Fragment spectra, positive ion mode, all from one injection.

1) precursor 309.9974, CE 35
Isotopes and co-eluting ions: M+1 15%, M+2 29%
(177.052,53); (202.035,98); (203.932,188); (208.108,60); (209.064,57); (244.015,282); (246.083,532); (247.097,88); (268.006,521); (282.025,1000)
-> Likely inorganic or metal-containing ion. A better scan would help confirm this. Confidence 0.78. Eluted at 0.7 min.

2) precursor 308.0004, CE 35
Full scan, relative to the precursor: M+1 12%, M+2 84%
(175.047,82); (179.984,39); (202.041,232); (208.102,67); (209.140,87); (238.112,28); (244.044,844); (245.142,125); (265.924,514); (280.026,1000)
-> Likely inorganic or metal-containing ion. A better scan would help confirm this. Confidence 0.78. Eluted at 1.0 min.

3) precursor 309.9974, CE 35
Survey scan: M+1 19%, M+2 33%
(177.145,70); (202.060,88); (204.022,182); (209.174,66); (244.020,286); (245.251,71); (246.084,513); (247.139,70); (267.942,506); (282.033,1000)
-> Likely inorganic or metal-containing ion. A better scan would help confirm this. Confidence 0.78. Eluted at 0.8 min.

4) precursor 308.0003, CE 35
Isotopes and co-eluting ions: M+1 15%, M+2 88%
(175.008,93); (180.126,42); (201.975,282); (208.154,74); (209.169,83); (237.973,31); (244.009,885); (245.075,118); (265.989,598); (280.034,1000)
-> Likely inorganic or metal-containing ion. A better scan would help confirm this. Confidence 0.78. Eluted at 0.9 min.

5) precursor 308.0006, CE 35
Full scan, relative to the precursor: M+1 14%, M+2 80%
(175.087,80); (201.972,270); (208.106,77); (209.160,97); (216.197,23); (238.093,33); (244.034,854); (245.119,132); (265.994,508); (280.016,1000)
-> Likely inorganic or metal-containing ion. A better scan would help confirm this. Confidence 0.78. Eluted at 0.7 min.

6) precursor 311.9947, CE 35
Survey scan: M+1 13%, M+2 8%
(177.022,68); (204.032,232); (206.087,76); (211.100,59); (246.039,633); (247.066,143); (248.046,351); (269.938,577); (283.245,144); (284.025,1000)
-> Likely inorganic or metal-containing ion. A better scan would help confirm this. Confidence 0.78. Eluted at 0.7 min.

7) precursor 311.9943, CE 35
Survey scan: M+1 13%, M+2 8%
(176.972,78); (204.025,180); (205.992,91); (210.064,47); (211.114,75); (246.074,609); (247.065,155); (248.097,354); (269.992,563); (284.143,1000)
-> Likely inorganic or metal-containing ion. A better scan would help confirm this. Confidence 0.78. Eluted at 0.9 min.

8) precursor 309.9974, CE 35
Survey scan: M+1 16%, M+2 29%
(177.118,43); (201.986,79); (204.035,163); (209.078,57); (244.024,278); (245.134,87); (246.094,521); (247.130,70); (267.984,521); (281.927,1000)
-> Likely inorganic or metal-containing ion. A better scan would help confirm this. Confidence 0.78. Eluted at 1.0 min.

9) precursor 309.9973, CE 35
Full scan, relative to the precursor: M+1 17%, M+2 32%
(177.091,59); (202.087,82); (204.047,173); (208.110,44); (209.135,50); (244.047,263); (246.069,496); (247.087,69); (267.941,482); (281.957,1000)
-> Likely inorganic or metal-containing ion. A better scan would help confirm this. Confidence 0.78. Eluted at 1.0 min.

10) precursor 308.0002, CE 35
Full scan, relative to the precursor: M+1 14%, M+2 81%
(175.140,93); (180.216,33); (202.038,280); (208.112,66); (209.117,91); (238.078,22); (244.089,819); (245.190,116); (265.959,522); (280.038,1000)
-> Likely inorganic or metal-containing ion. A better scan would help confirm this. Confidence 0.78. Eluted at 0.9 min.

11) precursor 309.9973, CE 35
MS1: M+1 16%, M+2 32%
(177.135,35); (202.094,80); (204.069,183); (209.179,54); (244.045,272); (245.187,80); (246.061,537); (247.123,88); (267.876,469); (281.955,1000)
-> Likely inorganic or metal-containing ion. A better scan would help confirm this. Confidence 0.78. Eluted at 0.9 min.

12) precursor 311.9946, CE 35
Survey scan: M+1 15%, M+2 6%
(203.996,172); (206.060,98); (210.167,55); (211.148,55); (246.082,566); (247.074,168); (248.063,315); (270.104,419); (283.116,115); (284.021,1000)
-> Likely inorganic or metal-containing ion. A better scan would help confirm this. Confidence 0.78. Eluted at 0.8 min.

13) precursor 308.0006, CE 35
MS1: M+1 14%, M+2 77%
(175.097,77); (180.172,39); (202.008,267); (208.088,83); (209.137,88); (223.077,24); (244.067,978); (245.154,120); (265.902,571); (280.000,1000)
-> Likely inorganic or metal-containing ion. A better scan would help confirm this. Confidence 0.78. Eluted at 0.8 min.

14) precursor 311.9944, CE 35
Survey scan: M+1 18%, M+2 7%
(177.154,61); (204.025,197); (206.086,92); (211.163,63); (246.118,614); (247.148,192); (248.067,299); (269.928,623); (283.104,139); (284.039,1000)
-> Likely inorganic or metal-containing ion. A better scan would help confirm this. Confidence 0.78. Eluted at 1.0 min.

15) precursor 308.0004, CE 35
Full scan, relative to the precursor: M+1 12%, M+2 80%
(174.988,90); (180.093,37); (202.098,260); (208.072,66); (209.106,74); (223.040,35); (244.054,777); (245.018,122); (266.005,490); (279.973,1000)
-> Likely inorganic or metal-containing ion. A better scan would help confirm this. Confidence 0.78. Eluted at 0.9 min.

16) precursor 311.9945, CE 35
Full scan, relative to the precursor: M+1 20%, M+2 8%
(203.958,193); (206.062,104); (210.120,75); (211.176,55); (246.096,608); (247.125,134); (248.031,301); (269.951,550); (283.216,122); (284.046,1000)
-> Likely inorganic or metal-containing ion. A better scan would help confirm this. Confidence 0.78. Eluted at 0.9 min.

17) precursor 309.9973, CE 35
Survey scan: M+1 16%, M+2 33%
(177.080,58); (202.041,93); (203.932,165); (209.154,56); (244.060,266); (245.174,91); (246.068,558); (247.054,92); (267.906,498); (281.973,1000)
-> Likely inorganic or metal-containing ion. A better scan would help confirm this. Confidence 0.78. Eluted at 0.9 min.

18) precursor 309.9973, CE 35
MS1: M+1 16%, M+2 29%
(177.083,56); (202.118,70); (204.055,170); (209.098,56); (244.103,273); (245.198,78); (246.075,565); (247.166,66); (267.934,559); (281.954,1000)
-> Likely inorganic or metal-containing ion. A better scan would help confirm this. Confidence 0.78. Eluted at 0.8 min.

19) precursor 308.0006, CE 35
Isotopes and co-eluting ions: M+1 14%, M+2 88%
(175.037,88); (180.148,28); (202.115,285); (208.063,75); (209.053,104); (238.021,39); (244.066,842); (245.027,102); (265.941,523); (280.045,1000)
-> Likely inorganic or metal-containing ion. A better scan would help confirm this. Confidence 0.78. Eluted at 0.9 min.

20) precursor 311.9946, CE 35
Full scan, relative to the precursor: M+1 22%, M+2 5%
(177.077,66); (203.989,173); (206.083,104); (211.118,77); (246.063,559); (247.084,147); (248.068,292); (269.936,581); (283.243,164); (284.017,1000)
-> Likely inorganic or metal-containing ion. A better scan would help confirm this. Confidence 0.78. Eluted at 1.0 min.

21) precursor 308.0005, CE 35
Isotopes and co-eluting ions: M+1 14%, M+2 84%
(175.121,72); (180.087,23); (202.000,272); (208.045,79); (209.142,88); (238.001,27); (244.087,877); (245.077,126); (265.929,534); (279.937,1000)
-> Likely inorganic or metal-containing ion. A better scan would help confirm this. Confidence 0.78. Eluted at 0.8 min.

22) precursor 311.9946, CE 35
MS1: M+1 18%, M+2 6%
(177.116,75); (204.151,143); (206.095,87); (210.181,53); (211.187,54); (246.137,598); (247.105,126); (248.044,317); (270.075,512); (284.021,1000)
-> Likely inorganic or metal-containing ion. A better scan would help confirm this. Confidence 0.78. Eluted at 0.8 min.

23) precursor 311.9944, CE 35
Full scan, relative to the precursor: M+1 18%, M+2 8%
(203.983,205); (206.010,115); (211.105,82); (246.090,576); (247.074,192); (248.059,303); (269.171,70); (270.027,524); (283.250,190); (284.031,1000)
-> Likely inorganic or metal-containing ion. A better scan would help confirm this. Confidence 0.78. Eluted at 1.1 min.

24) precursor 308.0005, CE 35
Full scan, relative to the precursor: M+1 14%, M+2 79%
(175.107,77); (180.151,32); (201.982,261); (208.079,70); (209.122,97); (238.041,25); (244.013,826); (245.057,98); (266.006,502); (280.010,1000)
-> Likely inorganic or metal-containing ion. A better scan would help confirm this. Confidence 0.78. Eluted at 1.0 min.

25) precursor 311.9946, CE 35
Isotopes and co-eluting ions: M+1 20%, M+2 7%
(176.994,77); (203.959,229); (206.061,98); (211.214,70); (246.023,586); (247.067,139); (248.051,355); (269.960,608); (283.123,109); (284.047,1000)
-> Likely inorganic or metal-containing ion. A better scan would help confirm this. Confidence 0.78. Eluted at 0.8 min.

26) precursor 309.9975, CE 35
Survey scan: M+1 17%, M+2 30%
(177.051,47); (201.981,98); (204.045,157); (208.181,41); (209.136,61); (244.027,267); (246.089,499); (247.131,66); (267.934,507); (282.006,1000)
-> Likely inorganic or metal-containing ion. A better scan would help confirm this. Confidence 0.78. Eluted at 0.8 min.

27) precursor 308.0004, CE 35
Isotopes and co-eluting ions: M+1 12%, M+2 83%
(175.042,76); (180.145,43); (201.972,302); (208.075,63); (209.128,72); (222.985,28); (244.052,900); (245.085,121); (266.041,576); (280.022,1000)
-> Likely inorganic or metal-containing ion. A better scan would help confirm this. Confidence 0.78. Eluted at 0.8 min.

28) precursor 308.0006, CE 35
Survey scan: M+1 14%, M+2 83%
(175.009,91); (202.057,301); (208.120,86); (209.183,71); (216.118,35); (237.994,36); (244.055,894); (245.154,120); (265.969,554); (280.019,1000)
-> Likely inorganic or metal-containing ion. A better scan would help confirm this. Confidence 0.78. Eluted at 1.0 min.

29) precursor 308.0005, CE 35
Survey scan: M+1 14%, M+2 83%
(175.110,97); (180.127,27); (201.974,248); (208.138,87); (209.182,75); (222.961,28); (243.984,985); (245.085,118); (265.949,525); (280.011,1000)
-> Likely inorganic or metal-containing ion. A better scan would help confirm this. Confidence 0.78. Eluted at 0.7 min.

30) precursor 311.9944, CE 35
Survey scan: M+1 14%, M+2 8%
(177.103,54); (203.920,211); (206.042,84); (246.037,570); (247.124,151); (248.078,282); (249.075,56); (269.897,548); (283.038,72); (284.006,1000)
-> Likely inorganic or metal-containing ion. A better scan would help confirm this. Confidence 0.78. Eluted at 1.0 min.

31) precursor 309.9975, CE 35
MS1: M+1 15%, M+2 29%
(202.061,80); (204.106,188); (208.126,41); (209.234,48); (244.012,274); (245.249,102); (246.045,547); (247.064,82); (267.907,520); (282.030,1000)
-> Likely inorganic or metal-containing ion. A better scan would help confirm this. Confidence 0.78. Eluted at 0.9 min.

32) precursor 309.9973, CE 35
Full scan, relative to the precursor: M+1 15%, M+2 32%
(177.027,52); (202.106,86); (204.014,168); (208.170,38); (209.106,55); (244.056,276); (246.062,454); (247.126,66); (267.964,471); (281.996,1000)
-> Likely inorganic or metal-containing ion. A better scan would help confirm this. Confidence 0.78. Eluted at 1.0 min.

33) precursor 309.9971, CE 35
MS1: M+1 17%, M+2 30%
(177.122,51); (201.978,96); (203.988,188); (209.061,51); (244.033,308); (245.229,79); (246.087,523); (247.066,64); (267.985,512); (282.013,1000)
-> Likely inorganic or metal-containing ion. A better scan would help confirm this. Confidence 0.78. Eluted at 0.9 min.

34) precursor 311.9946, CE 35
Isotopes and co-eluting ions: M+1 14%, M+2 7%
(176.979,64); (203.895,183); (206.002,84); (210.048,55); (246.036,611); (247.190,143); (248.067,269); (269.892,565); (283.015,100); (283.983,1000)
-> Likely inorganic or metal-containing ion. A better scan would help confirm this. Confidence 0.78. Eluted at 0.7 min.

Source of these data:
Organism listed for the study: Brassica oleracea var. capitata
Mass spectrometer: LTQ-FT (Thermo Fisher Scientific)
Sample metadata: tissue: leaf; organism: Brassica oleracea var. capitata; cultivar: Teruyoshi
Title: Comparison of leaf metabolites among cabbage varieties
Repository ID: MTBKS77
